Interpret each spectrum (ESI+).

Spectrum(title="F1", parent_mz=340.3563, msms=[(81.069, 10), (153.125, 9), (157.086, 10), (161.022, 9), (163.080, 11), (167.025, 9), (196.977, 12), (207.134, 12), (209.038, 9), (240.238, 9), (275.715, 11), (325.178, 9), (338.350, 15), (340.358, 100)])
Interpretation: Ion formula probably C22H46NO+. This scan alone may not settle the call. RT 8.8 min.

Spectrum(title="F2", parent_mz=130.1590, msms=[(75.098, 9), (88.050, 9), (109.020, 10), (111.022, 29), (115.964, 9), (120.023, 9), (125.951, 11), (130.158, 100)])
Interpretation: Ion formula probably C8H20N+. RT 8.8 min.

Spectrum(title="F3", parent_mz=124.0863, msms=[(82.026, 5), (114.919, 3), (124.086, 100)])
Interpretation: Ion formula probably C6H10N3+. This scan alone may not settle the call. RT 9.2 min.

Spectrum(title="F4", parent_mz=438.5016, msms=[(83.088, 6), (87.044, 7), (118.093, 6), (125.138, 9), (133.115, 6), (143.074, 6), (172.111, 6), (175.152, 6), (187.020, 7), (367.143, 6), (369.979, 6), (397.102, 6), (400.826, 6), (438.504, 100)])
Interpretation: Ion formula probably C30H64N+. RT 8.6 min.

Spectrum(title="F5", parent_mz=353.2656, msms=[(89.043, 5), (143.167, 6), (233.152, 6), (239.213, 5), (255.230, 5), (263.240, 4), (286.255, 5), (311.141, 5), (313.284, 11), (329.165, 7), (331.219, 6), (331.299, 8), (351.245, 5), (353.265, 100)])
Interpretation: Ion formula C19H38NaO4+; adduct and structure open. This ion alone may not settle the call. RT 7.3 min.

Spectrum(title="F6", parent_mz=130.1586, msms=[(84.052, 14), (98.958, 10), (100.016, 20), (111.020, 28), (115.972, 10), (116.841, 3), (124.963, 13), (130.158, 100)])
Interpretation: Ion formula probably C8H20N+. RT 8.7 min.

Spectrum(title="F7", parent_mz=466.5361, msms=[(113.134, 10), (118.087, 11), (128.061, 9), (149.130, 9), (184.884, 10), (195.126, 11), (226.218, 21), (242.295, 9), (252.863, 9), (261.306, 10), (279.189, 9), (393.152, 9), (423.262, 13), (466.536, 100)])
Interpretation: Ion formula probably C32H68N+. This scan alone may not settle the call. RT 9.6 min.

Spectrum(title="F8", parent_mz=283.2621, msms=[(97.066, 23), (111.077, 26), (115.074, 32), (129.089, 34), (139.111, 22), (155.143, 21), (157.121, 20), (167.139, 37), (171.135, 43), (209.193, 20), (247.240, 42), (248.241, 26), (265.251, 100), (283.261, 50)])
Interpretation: Ion formula C18H35O2+; adduct and structure open. Much of the strong signal is not assigned to this ion. RT 7.9 min.

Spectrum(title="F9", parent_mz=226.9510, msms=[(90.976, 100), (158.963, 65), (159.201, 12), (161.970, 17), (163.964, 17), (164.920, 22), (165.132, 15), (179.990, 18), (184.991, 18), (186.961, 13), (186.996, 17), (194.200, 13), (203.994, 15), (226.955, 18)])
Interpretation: Reads as inorganic or metal-containing ion. This scan alone may not settle the call. (p = 0.78). RT 9.6 min.

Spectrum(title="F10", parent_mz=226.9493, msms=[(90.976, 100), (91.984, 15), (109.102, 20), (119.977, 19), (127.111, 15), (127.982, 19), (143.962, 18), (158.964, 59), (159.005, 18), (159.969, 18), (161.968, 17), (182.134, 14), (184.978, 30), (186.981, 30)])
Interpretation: Reads as inorganic or metal-containing ion. This scan alone may not settle the call. (p = 0.71). RT 9.6 min.

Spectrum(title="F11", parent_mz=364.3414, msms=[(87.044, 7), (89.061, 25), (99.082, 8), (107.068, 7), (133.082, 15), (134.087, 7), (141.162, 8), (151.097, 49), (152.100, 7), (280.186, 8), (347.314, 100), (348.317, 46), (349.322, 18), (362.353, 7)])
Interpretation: C20H46NO4+; most likely C20H42O4 as [M+NH4]+. No structure assigned. (p = 0.74). RT 7.6 min.
Possible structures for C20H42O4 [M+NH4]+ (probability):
- 2-[2-(2-tetradecoxyethoxy)ethoxy]ethanol, CCCCCCCCCCCCCCOCCOCCOCCO (38%)
- 2-[2-(2-tetradecan-2-yloxyethoxy)ethoxy]ethanol, CCCCCCCCCCCCC(C)OCCOCCOCCO (3%)
- not listed (59%)
Fragment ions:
- 87.044 = C4H7O2+
- 151.097 = C6H15O4+
- 347.314 = C20H43O4+ (loss of NH3)

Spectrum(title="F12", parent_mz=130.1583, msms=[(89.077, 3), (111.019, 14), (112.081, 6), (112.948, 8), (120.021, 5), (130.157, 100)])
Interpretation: Ion formula probably C8H20N+. RT 9.3 min.

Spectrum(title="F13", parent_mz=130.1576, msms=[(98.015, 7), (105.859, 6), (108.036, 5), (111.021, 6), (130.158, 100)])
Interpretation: Ion formula probably C8H20N+. This scan alone may not settle the call. RT 9.4 min.

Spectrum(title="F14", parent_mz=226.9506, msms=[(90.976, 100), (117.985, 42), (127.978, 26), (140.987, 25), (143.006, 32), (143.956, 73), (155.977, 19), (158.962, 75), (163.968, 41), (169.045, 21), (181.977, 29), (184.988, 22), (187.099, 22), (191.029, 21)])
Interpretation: Reads as inorganic or metal-containing ion. This scan alone may not settle the call. (p = 0.78). RT 9.5 min.

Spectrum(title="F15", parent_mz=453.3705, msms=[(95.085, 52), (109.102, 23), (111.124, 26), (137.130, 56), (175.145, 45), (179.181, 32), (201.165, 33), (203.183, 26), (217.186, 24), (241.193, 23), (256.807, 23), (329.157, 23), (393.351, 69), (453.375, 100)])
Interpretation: Mass differences fit C2H4O2 to 393.351. Low-mass fragments fit 95.085 C7H11+. Formula: undetermined. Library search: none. RT 9.2 min.

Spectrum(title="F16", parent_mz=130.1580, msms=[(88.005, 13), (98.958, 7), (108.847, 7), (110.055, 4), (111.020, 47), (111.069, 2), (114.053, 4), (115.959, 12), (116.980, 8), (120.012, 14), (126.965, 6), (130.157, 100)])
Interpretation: Ion formula probably C8H20N+. This scan alone may not settle the call. RT 8.7 min.

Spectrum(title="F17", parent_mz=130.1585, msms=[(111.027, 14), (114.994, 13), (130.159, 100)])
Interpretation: Ion formula probably C8H20N+. This scan alone may not settle the call. RT 9.4 min.

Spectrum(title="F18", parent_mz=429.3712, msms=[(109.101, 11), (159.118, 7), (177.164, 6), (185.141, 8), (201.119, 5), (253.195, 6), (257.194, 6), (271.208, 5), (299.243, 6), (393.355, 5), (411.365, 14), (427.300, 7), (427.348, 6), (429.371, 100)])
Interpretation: Ion formula C29H49O2+; adduct and structure open. RT 8.7 min.

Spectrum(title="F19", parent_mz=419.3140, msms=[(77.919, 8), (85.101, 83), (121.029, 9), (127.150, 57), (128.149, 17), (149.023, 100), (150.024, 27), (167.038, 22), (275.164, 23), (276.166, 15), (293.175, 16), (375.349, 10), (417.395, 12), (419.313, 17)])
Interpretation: Ion formula C26H43O4+; adduct and structure open. Likely class: Benzene and substituted derivatives. This scan alone may not settle the call. (p = 0.97). RT 8.8 min.
Possible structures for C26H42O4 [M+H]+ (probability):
- Diisononyl phthalate, CC(C)CCCCCCOC(=O)c1ccccc1C(=O)OCCCCCCC(C)C (19%)
- Octyl decyl phthalate, CCCCCCCCCCOC(=O)c1ccccc1C(=O)OCCCCCCCC (5%)
- Bis(3,5,5-trimethylhexyl) phthalate, CC(CCOC(=O)c1ccccc1C(=O)OCCC(C)CC(C)(C)C)CC(C)(C)C (5%)
- bis(4,5,5-trimethylhexyl) benzene-1,2-dicarboxylate, CC(CCCOC(=O)c1ccccc1C(=O)OCCCC(C)C(C)(C)C)C(C)(C)C (3%)
- bis(4,5-dimethylheptyl) benzene-1,2-dicarboxylate, CCC(C)C(C)CCCOC(=O)c1ccccc1C(=O)OCCCC(C)C(C)CC (3%)
- not listed (65%)
Fragment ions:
- 85.101 = C6H13+
- 121.029 = C7H5O2+
- 149.023 = C8H5O3+
- 275.164 = C17H23O3+
- 293.175 = C17H25O4+
- 419.313 = C26H43O4+ (precursor)

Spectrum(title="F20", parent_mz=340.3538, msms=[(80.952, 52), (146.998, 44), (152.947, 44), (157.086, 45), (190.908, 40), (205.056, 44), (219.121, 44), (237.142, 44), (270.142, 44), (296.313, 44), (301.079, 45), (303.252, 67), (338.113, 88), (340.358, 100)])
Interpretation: Ion formula probably C22H46NO+. This scan alone may not settle the call. Much of the strong signal is not assigned to this ion. RT 9.1 min.

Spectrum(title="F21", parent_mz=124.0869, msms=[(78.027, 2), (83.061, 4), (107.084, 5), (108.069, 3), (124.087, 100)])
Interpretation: Ion formula probably C6H10N3+. RT 9.2 min.

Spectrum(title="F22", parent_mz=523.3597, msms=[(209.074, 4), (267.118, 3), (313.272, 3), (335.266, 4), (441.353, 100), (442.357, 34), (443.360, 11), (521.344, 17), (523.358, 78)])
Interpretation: Ion formula probably C28H52NaO7+. RT 7.9 min.

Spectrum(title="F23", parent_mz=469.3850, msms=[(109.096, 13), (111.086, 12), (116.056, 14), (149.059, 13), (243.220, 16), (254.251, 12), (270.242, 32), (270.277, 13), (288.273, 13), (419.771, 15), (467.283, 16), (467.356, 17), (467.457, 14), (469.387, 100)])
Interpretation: Ion formula probably C26H54NaO5+. This ion alone may not settle the call. Much of the strong signal is not assigned to this ion. RT 8.8 min.

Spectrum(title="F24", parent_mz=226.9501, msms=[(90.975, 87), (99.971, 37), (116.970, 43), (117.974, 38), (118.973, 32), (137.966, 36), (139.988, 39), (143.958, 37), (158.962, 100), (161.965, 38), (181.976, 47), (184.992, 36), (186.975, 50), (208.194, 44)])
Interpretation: Reads as inorganic or metal-containing ion. This scan alone may not settle the call. (p = 0.72). RT 9.3 min.

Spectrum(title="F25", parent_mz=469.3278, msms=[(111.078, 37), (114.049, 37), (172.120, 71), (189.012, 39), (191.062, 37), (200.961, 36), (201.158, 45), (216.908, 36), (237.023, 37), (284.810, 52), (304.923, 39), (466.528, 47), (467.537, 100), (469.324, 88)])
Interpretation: Ion formula probably C28H46NaO4+. This ion alone may not settle the call. Much of the strong signal is not assigned to this ion. RT 9.4 min.

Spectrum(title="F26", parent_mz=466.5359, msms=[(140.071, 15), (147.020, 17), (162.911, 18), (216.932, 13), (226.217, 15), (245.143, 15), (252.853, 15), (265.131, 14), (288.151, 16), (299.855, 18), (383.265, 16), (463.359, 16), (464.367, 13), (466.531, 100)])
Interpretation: Ion formula probably C32H68N+. This scan alone may not settle the call. Much of the strong signal is not assigned to this ion. RT 9.5 min.

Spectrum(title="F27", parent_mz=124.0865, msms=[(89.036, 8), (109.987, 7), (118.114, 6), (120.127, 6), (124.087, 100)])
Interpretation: Ion formula probably C6H10N3+. RT 9.2 min.

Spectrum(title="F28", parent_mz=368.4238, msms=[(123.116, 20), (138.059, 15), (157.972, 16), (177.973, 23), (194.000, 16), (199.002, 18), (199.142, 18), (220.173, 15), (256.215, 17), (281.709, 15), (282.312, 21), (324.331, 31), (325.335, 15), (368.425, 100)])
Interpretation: Ion formula probably C25H54N+. Much of the strong signal is not assigned to this ion. RT 9.1 min.

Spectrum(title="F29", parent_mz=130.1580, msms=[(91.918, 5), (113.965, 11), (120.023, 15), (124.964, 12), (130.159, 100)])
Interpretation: Ion formula probably C8H20N+. This scan alone may not settle the call. RT 8.8 min.

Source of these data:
Source: Homo sapiens
Mass spectrometer: maXis
Preparation in this study: Moist swabs (50% ethanol) extracted in ethanol-water 1:1; reverse phase C18 LC, positive electrospray on a maXis Impact HD QTOF; amitriptyline as internal standard.
Sample: method: C18 reverse phase, ESI positive, maXis Impact HD; clinical group: healthy; material: skin swab, middle finger; extract: ethanol-water (1:1)
Project: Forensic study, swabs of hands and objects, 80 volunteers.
